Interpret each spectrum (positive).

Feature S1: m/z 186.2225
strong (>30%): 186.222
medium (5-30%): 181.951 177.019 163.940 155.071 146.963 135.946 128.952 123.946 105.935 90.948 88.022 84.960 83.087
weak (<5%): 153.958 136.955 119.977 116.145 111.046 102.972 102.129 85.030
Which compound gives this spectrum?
Tentative composition C12H28N+. Possibly formed in the source. Observed at 5.1 min.

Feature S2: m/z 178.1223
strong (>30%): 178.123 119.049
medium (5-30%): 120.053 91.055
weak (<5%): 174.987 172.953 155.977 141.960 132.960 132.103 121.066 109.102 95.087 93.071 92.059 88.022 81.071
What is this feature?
The ion is C11H16NO+. This scan alone may not settle the call. Observed at 5.1 min.
Peak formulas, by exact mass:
- 178.123 precursor
- 121.066 C8H9O+ loss of C3H7N
- 119.049 C8H7O+ loss of C3H9N
- 91.055 C7H7+ loss of C4H9NO

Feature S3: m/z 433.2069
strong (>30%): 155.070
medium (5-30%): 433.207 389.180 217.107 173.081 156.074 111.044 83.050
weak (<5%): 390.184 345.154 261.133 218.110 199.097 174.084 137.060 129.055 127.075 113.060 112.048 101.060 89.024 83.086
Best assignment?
Tentatively 1,4,7,14,17,20-hexaoxacyclohexacosane-8,13,21,26-tetrone, O=C1CCCCC(=O)OCCOCCOC(=O)CCCCC(=O)OCCOCCO1 (C20H32O10, [M+H]+). Class: Carboxylic acids and derivatives. Observed at 5.1 min.
Peak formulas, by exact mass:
- 433.207 precursor
- 389.180 C18H29O9+ loss of C2H4O
- 217.107 C10H17O5+
- 173.081 C8H13O4+
- 155.070 C8H11O3+
- 129.055 C6H9O3+
- 127.075 C7H11O2+
- 111.044 C6H7O2+
- 83.050 C5H7O+
Ranked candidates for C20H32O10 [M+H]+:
- 67% 1,4,7,14,17,20-hexaoxacyclohexacosane-8,13,21,26-tetrone, O=C1CCCCC(=O)OCCOCCOC(=O)CCCCC(=O)OCCOCCO1
- 33% none of these

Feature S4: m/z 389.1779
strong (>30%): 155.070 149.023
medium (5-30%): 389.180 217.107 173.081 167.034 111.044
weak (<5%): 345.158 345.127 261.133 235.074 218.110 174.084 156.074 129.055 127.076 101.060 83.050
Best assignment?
Tentatively 1,4,7,14,17-pentaoxacyclotricosane-8,13,18,23-tetrone, O=C1CCCCC(=O)OCCOC(=O)CCCCC(=O)OCCOCCO1 (C18H28O9, [M+H]+). Observed at 5.1 min.
Peak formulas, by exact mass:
- 389.180 precursor
- 217.107 C10H17O5+
- 173.081 C8H13O4+
- 167.034 C8H7O4+
- 155.070 C8H11O3+
- 149.023 C8H5O3+
- 111.044 C6H7O2+
Ranked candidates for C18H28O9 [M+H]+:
- 62% 1,4,7,14,17-pentaoxacyclotricosane-8,13,18,23-tetrone, O=C1CCCCC(=O)OCCOC(=O)CCCCC(=O)OCCOCCO1
- 38% none of these

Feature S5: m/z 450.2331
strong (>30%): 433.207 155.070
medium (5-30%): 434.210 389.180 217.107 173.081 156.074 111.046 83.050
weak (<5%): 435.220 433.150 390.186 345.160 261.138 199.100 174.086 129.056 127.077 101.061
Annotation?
Likely 1,4,7,14,17,20-hexaoxacyclohexacosane-8,13,21,26-tetrone, O=C1CCCCC(=O)OCCOCCOC(=O)CCCCC(=O)OCCOCCO1 (C20H32O10, [M+NH4]+). Class: Carboxylic acids and derivatives. Observed at 5.1 min.
Peak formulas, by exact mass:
- 433.207 C20H33O10+ loss of NH3
- 389.180 C18H29O9+ loss of C2H7NO
- 217.107 C10H17O5+
- 173.081 C8H13O4+
- 155.070 C8H11O3+
- 111.046 C6H7O2+
- 83.050 C5H7O+
Ranked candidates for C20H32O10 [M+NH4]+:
- 74% 1,4,7,14,17,20-hexaoxacyclohexacosane-8,13,21,26-tetrone, O=C1CCCCC(=O)OCCOCCOC(=O)CCCCC(=O)OCCOCCO1
- 26% none of these

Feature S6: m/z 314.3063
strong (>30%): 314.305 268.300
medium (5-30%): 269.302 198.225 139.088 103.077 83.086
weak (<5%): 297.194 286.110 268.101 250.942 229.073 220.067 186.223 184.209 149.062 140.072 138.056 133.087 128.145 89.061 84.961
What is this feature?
C19H40NO2+; most likely C19H39NO2 as [M+H]+. No structure assigned. This scan alone may not settle the call. Observed at 5.2 min.
Peak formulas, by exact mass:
- 314.305 precursor
- 268.300 C18H38N+ loss of CH2O2
- 198.225 C13H28N+
- 186.223 C12H28N+
- 184.209 C12H26N+
- 128.145 C8H18N+
- 103.077 C5H11O2+
- 83.086 C6H11+
Ranked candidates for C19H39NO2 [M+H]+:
- 11% CCCCCCCCCCCC(NCCCCCC)C(=O)O (in silico)
- 89% none of these

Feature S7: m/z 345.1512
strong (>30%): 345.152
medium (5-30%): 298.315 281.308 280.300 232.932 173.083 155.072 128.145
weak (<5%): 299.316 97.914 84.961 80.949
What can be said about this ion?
The ion is C14H26NaO8+. This ion alone may not settle the call. Observed at 5.2 min.

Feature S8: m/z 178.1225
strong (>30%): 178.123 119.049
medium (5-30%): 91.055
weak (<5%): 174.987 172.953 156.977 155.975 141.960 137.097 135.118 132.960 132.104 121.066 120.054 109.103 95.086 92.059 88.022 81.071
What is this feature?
The ion is C11H16NO+. This scan alone may not settle the call. Observed at 5.2 min.
Peak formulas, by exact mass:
- 178.123 precursor
- 121.066 C8H9O+ loss of C3H7N
- 119.049 C8H7O+ loss of C3H9N
- 91.055 C7H7+ loss of C4H9NO

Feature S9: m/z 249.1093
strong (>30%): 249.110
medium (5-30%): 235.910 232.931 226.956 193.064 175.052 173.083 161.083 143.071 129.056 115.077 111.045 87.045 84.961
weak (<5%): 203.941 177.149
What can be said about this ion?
Tentative composition C12H18NaO4+. This scan alone may not settle the call. Observed at 5.2 min.

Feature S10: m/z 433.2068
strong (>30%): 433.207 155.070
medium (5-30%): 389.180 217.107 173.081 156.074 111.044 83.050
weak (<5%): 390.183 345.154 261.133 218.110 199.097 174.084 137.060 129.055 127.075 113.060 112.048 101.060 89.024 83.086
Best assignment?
Tentatively 1,4,7,14,17,20-hexaoxacyclohexacosane-8,13,21,26-tetrone, O=C1CCCCC(=O)OCCOCCOC(=O)CCCCC(=O)OCCOCCO1 (C20H32O10, [M+H]+). Class: Carboxylic acids and derivatives. Observed at 5.2 min.
Peak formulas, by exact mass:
- 433.207 precursor
- 389.180 C18H29O9+ loss of C2H4O
- 217.107 C10H17O5+
- 173.081 C8H13O4+
- 155.070 C8H11O3+
- 129.055 C6H9O3+
- 127.075 C7H11O2+
- 111.044 C6H7O2+
- 83.050 C5H7O+
Ranked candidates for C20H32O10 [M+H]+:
- 67% 1,4,7,14,17,20-hexaoxacyclohexacosane-8,13,21,26-tetrone, O=C1CCCCC(=O)OCCOCCOC(=O)CCCCC(=O)OCCOCCO1
- 33% none of these

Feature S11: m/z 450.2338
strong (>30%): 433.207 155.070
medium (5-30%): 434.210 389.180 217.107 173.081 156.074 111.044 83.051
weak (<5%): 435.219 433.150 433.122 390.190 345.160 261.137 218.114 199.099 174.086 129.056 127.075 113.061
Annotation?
Likely 1,4,7,14,17,20-hexaoxacyclohexacosane-8,13,21,26-tetrone, O=C1CCCCC(=O)OCCOCCOC(=O)CCCCC(=O)OCCOCCO1 (C20H32O10, [M+NH4]+). Class: Carboxylic acids and derivatives. Observed at 5.2 min.
Peak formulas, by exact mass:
- 433.207 C20H33O10+ loss of NH3
- 389.180 C18H29O9+ loss of C2H7NO
- 217.107 C10H17O5+
- 173.081 C8H13O4+
- 155.070 C8H11O3+
- 111.044 C6H7O2+
- 83.051 C5H7O+
Ranked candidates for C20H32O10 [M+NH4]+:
- 74% 1,4,7,14,17,20-hexaoxacyclohexacosane-8,13,21,26-tetrone, O=C1CCCCC(=O)OCCOCCOC(=O)CCCCC(=O)OCCOCCO1
- 26% none of these

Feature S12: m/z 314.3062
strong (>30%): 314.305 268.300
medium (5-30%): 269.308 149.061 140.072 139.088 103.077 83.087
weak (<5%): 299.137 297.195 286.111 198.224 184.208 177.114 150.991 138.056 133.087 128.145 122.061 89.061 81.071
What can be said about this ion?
C19H40NO2+; most likely C19H39NO2 as [M+H]+. No structure assigned. Class: Carboxylic acids and derivatives. This scan alone may not settle the call. Observed at 5.3 min.
Peak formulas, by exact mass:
- 314.305 precursor
- 268.300 C18H38N+ loss of CH2O2
- 198.224 C13H28N+
- 184.208 C12H26N+
- 128.145 C8H18N+
- 103.077 C5H11O2+
- 83.087 C6H11+
Ranked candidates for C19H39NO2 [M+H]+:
- 11% CCCCCCCCCCCC(NCCCCCC)C(=O)O (in silico)
- 89% none of these

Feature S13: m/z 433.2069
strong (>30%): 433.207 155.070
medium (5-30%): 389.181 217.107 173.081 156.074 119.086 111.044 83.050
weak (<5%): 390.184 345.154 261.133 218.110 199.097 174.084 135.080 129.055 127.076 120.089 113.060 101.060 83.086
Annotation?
Tentatively 1,4,7,14,17,20-hexaoxacyclohexacosane-8,13,21,26-tetrone, O=C1CCCCC(=O)OCCOCCOC(=O)CCCCC(=O)OCCOCCO1 (C20H32O10, [M+H]+). Class: Carboxylic acids and derivatives. Observed at 5.3 min.
Peak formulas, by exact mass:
- 433.207 precursor
- 389.181 C18H29O9+ loss of C2H4O
- 217.107 C10H17O5+
- 173.081 C8H13O4+
- 155.070 C8H11O3+
- 129.055 C6H9O3+
- 127.076 C7H11O2+
- 119.086 C9H11+
- 111.044 C6H7O2+
- 83.050 C5H7O+
Ranked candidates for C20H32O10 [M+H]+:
- 67% 1,4,7,14,17,20-hexaoxacyclohexacosane-8,13,21,26-tetrone, O=C1CCCCC(=O)OCCOCCOC(=O)CCCCC(=O)OCCOCCO1
- 33% none of these

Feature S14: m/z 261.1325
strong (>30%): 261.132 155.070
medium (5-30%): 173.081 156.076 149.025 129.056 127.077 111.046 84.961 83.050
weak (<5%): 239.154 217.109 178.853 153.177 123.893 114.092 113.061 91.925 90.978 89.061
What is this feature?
Probably not a sample metabolite as such: magnesium adduct ion, MgC12H19N3O2+. Observed at 5.3 min.

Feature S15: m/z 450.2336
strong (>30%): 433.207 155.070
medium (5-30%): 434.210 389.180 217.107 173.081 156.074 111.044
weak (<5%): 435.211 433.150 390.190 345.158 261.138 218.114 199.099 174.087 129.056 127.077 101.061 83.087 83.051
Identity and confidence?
Likely 1,4,7,14,17,20-hexaoxacyclohexacosane-8,13,21,26-tetrone, O=C1CCCCC(=O)OCCOCCOC(=O)CCCCC(=O)OCCOCCO1 (C20H32O10, [M+NH4]+). Class: Carboxylic acids and derivatives. Observed at 5.3 min.
Peak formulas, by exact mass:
- 433.207 C20H33O10+ loss of NH3
- 389.180 C18H29O9+ loss of C2H7NO
- 217.107 C10H17O5+
- 173.081 C8H13O4+
- 155.070 C8H11O3+
- 129.056 C6H9O3+
- 111.044 C6H7O2+
- 83.051 C5H7O+
Ranked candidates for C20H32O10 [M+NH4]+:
- 74% 1,4,7,14,17,20-hexaoxacyclohexacosane-8,13,21,26-tetrone, O=C1CCCCC(=O)OCCOCCOC(=O)CCCCC(=O)OCCOCCO1
- 26% none of these

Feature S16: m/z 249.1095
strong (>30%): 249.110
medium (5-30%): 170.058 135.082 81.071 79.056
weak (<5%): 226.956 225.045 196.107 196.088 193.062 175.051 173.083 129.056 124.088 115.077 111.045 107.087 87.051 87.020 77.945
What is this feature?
Tentative composition C12H18NaO4+. This scan alone may not settle the call. Observed at 5.4 min.
Peak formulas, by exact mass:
- 249.110 precursor
- 173.083 C8H13O4+ loss of C4H5Na
- 135.082 C9H11O+
- 129.056 C6H9O3+
- 115.077 C6H11O2+
- 111.045 C6H7O2+
- 107.087 C8H11+
- 81.071 C6H9+
- 79.056 C6H7+

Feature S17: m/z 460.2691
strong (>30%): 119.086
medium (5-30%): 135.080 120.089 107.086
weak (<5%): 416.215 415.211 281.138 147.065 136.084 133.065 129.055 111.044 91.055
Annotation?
Tentative composition C26H38NO6+. This scan alone may not settle the call. Observed at 5.4 min.
Peak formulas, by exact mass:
- 415.211 C24H31O6+ loss of C2H7N
- 135.080 C9H11O+
- 119.086 C9H11+
- 107.086 C8H11+

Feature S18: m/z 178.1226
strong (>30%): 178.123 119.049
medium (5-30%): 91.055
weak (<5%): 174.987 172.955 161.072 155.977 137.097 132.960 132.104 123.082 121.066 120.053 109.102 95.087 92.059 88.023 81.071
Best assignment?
The ion is C11H16NO+. This scan alone may not settle the call. Observed at 5.4 min.
Peak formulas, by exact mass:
- 178.123 precursor
- 121.066 C8H9O+ loss of C3H7N
- 119.049 C8H7O+ loss of C3H9N
- 95.087 C7H11+ loss of C4H5NO
- 91.055 C7H7+ loss of C4H9NO

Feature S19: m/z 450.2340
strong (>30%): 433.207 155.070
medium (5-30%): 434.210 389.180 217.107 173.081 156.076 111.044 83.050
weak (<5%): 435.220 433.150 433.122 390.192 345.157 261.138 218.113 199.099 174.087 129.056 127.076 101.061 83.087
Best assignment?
Likely 1,4,7,14,17,20-hexaoxacyclohexacosane-8,13,21,26-tetrone, O=C1CCCCC(=O)OCCOCCOC(=O)CCCCC(=O)OCCOCCO1 (C20H32O10, [M+NH4]+). Class: Carboxylic acids and derivatives. Observed at 5.4 min.
Peak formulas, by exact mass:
- 433.207 C20H33O10+ loss of NH3
- 389.180 C18H29O9+ loss of C2H7NO
- 217.107 C10H17O5+
- 173.081 C8H13O4+
- 155.070 C8H11O3+
- 127.076 C7H11O2+
- 111.044 C6H7O2+
- 83.050 C5H7O+
Ranked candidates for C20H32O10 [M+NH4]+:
- 74% 1,4,7,14,17,20-hexaoxacyclohexacosane-8,13,21,26-tetrone, O=C1CCCCC(=O)OCCOCCOC(=O)CCCCC(=O)OCCOCCO1
- 26% none of these

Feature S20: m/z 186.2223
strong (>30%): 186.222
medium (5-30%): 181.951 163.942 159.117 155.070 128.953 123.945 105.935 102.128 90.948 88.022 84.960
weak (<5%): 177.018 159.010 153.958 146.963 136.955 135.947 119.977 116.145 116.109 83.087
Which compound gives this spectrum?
The ion is C12H28N+. Possibly formed in the source. Observed at 5.4 min.

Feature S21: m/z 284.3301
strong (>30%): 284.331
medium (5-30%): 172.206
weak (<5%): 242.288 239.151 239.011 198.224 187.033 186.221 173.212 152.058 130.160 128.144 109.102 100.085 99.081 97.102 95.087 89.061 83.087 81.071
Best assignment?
Tentative composition C19H42N+. This scan alone may not settle the call. Observed at 5.4 min.
Peak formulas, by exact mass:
- 284.331 precursor
- 242.288 C16H36N+ loss of C3H6
- 198.224 C13H28N+ loss of C6H14
- 186.221 C12H28N+ loss of C7H14
- 172.206 C11H26N+
- 130.160 C8H20N+
- 128.144 C8H18N+
- 97.102 C7H13+
- 83.087 C6H11+

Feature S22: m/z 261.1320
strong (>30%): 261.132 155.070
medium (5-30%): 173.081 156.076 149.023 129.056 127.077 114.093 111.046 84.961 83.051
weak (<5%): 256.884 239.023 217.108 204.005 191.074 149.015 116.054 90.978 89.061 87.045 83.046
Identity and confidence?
Probably not a sample metabolite as such: magnesium adduct ion, MgC12H19N3O2+. Observed at 5.5 min.

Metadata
Organism: Homo sapiens
MS platform: Q Exactive
Study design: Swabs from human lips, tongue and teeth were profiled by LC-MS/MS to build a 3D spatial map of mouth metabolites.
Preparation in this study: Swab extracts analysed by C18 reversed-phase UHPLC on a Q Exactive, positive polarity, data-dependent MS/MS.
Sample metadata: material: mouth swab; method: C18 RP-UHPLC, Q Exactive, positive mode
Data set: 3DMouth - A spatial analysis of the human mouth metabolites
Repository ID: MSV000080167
